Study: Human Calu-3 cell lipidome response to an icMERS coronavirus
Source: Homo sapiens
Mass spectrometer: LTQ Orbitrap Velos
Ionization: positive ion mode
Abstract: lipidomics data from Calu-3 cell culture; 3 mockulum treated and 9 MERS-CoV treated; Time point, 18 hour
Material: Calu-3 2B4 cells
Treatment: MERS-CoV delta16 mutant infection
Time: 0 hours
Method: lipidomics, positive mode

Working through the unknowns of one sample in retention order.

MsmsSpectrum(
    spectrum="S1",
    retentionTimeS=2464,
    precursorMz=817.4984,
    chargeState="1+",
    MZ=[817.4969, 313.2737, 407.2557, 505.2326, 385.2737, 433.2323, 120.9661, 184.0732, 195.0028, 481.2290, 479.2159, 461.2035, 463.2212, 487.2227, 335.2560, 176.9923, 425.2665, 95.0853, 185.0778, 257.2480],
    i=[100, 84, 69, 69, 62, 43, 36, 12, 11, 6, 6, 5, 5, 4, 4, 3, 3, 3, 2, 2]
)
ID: Best ion formula, uncertain: C44H75NaO10P+.
Annotated peaks: m/z 817.4969 C44H75NaO10P+ (precursor); m/z 505.2326 C25H39NaO7P+; m/z 487.2227 C25H37NaO6P+; m/z 479.2159 C23H37NaO7P+; m/z 463.2212 C23H37NaO6P+; m/z 433.2323 C19H39NaO7P+; m/z 385.2737 C25H37O3+; m/z 335.2560 C19H36NaO3+; m/z 313.2737 C19H37O3+; m/z 195.0028 C3H9NaO6P+; m/z 184.0732 C9H12O4+•

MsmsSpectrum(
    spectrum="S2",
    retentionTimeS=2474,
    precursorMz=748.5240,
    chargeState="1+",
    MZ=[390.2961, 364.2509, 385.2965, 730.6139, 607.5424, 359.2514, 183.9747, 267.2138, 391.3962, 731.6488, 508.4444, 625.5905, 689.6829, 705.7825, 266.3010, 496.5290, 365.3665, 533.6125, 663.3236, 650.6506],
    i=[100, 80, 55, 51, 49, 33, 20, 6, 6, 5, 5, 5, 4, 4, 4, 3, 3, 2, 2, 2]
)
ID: Best ion formula, uncertain: C43H75NO7P+.

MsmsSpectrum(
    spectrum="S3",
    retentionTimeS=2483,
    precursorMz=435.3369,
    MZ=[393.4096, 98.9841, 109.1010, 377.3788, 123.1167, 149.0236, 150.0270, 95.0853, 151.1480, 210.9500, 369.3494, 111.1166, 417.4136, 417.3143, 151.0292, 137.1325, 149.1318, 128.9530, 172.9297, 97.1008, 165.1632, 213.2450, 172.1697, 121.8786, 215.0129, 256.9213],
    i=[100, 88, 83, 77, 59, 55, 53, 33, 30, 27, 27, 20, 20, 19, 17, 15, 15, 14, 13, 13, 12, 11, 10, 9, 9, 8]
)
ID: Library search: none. Formula: undetermined. Fragments with one fitting formula: 172.1697 C10H22NO+, 165.1632 C12H21+, 151.1480 C11H19+, 149.1318 C11H17+, 137.1325 C10H17+, 123.1167 C9H15+, 111.1166 C8H15+, 109.1010 C8H13+, 97.1008 C7H13+, 95.0853 C7H11+.

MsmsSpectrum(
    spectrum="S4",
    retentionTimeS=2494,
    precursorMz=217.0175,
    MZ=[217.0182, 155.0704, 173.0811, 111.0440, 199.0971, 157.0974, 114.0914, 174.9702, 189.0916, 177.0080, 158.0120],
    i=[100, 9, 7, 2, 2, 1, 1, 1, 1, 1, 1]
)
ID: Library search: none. Formula: undetermined. Fragments with one fitting formula: 111.0440 C6H7O2+.

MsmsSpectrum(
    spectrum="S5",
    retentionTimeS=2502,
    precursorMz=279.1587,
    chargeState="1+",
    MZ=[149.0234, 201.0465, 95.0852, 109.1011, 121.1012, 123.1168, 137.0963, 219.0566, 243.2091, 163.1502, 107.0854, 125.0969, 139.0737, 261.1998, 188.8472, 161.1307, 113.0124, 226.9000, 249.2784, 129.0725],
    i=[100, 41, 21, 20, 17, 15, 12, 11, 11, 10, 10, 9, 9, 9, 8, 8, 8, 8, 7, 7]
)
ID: Ion C16H23O4+, likely [M+H]+ of C16H22O4; structure open.
Annotated peaks: m/z 149.0234 C8H5O3+; m/z 137.0963 C9H13O+; m/z 125.0969 C8H13O+; m/z 123.1168 C9H15+; m/z 121.1012 C9H13+; m/z 109.1011 C8H13+; m/z 107.0854 C8H11+; m/z 95.0852 C7H11+
Ranked candidates for C16H22O4 [M+H]+: Dibutyl phthalate, CCCCOC(=O)c1ccccc1C(=O)OCCCC 0.30; Diisobutyl phthalate, CC(C)COC(=O)c1ccccc1C(=O)OCC(C)C 0.07; not listed 0.63

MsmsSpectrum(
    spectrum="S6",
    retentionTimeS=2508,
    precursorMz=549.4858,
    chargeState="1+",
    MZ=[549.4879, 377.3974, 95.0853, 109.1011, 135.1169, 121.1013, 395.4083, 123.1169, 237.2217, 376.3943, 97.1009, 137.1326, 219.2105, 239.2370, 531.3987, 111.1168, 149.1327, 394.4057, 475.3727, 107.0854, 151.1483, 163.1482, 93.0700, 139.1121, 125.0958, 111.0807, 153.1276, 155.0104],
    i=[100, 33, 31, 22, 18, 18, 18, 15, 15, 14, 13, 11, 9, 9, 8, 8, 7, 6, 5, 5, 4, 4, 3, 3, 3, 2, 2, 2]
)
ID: The ion is C35H65O4+. Likely class: Glycerolipids.
Annotated peaks: m/z 549.4879 C35H65O4+ (precursor); m/z 239.2370 C16H31O+; m/z 237.2217 C16H29O+; m/z 219.2105 C16H27+; m/z 163.1482 C12H19+; m/z 153.1276 C10H17O+; m/z 151.1483 C11H19+; m/z 149.1327 C11H17+; m/z 139.1121 C9H15O+; m/z 137.1326 C10H17+; m/z 135.1169 C10H15+; m/z 125.0958 C8H13O+; m/z 123.1169 C9H15+; m/z 121.1013 C9H13+; m/z 111.1168 C8H15+; m/z 111.0807 C7H11O+; m/z 109.1011 C8H13+; m/z 107.0854 C8H11+; m/z 97.1009 C7H13+; m/z 95.0853 C7H11+; m/z 93.0700 C7H9+

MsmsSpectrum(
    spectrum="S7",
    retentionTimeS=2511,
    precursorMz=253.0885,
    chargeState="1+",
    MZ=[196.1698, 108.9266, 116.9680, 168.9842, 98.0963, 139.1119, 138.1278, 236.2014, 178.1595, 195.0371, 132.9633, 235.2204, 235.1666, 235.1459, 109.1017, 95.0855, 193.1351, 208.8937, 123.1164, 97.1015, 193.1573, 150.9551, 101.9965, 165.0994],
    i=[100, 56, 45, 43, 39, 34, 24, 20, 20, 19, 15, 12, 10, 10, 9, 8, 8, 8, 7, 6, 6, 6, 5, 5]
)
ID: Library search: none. Formula: undetermined. Fragments with one fitting formula: 139.1119 C9H15O+, 123.1164 C9H15+, 109.1017 C8H13+, 97.1015 C7H13+, 95.0855 C7H11+.

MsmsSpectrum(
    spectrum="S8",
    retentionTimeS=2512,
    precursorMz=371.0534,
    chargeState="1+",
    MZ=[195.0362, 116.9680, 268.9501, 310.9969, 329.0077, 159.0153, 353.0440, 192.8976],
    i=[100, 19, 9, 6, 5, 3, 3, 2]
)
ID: Likely metal adduct ion.

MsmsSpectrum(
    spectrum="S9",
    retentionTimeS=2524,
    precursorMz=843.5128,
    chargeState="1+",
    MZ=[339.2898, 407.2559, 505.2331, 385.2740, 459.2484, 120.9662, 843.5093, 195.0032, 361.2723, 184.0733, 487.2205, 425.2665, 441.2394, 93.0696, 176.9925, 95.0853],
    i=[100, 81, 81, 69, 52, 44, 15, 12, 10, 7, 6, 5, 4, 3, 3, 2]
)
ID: Best ion formula, uncertain: C46H77NaO10P+.
Annotated peaks: m/z 843.5093 C46H77NaO10P+ (precursor); m/z 487.2205 C25H37NaO6P+; m/z 459.2484 C21H41NaO7P+; m/z 385.2740 C25H37O3+; m/z 339.2898 C21H39O3+; m/z 195.0032 C3H9NaO6P+

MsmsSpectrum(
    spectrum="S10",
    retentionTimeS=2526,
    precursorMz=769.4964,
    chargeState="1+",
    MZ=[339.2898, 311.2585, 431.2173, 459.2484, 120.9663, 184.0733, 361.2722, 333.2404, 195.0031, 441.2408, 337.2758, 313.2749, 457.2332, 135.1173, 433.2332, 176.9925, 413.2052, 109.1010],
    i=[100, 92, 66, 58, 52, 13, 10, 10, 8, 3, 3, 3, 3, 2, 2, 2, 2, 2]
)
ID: Best ion formula, uncertain: C40H75NaO10P+.
Annotated peaks: m/z 459.2484 C21H41NaO7P+; m/z 431.2173 C19H37NaO7P+; m/z 339.2898 C21H39O3+; m/z 333.2404 C19H34NaO3+; m/z 311.2585 C19H35O3+; m/z 195.0031 C3H9NaO6P+; m/z 184.0733 C9H12O4+•

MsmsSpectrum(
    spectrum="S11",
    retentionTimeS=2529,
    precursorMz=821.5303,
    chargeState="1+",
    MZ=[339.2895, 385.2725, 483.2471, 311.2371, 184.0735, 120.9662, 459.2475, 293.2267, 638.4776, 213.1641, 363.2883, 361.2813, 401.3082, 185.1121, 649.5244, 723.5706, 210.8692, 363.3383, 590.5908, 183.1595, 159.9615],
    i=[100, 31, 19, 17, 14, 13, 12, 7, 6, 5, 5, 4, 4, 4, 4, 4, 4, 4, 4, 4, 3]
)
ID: Ion C46H78O10P+, likely [M+H]+ of C46H77O10P; structure open.
Annotated peaks: m/z 363.2883 C23H39O3+; m/z 339.2895 C21H39O3+; m/z 311.2371 C22H31O+; m/z 293.2267 C22H29+; m/z 213.1641 C16H21+; m/z 184.0735 C9H12O4+•

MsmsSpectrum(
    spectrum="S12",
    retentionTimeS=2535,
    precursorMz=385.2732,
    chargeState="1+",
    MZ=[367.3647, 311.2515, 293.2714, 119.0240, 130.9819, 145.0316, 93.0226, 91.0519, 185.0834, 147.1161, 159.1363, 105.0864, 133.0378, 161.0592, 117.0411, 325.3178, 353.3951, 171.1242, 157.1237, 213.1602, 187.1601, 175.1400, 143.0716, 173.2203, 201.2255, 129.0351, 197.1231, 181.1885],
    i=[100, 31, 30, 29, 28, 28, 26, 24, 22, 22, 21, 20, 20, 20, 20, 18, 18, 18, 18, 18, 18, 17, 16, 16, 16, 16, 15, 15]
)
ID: Best ion formula, uncertain: C25H37O3+. Some main peaks are unassigned, so the spectrum may be mixed.

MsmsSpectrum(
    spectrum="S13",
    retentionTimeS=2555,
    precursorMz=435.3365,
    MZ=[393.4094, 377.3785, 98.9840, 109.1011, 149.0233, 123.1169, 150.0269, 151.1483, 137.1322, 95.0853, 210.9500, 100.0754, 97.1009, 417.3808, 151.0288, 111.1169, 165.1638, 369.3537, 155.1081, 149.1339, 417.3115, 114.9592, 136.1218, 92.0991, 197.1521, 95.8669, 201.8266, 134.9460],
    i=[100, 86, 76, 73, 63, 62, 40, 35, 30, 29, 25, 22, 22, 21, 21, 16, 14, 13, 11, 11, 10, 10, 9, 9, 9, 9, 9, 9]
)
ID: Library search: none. Formula: undetermined. Fragments with one fitting formula: 165.1638 C12H21+, 151.1483 C11H19+, 137.1322 C10H17+, 123.1169 C9H15+, 111.1169 C8H15+, 109.1011 C8H13+, 97.1009 C7H13+, 95.0853 C7H11+.

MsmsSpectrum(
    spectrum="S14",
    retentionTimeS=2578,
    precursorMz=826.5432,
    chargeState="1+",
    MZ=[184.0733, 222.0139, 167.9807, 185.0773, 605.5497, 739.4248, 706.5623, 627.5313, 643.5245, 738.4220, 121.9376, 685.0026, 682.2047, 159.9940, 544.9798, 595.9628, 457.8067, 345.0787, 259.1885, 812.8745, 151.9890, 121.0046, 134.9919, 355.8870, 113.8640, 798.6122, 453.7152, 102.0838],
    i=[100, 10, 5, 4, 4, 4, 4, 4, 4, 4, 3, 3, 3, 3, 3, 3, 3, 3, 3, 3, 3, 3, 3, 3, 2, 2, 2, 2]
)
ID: Best ion formula, uncertain: C41H81NO13P+. This ion alone may not settle the call.
Annotated peaks: m/z 605.5497 C39H73O4+; m/z 184.0733 C5H15NO4P+

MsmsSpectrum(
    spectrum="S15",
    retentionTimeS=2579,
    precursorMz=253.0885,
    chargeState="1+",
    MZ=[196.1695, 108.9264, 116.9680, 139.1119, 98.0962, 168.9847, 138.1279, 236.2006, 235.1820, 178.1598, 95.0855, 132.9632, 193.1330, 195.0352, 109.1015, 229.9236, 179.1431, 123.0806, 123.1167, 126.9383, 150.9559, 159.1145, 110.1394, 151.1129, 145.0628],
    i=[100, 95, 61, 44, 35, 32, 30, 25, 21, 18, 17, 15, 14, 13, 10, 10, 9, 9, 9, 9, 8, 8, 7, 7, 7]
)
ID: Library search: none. Formula: undetermined. Fragments with one fitting formula: 139.1119 C9H15O+, 123.1167 C9H15+, 123.0806 C8H11O+, 109.1015 C8H13+, 95.0855 C7H11+.
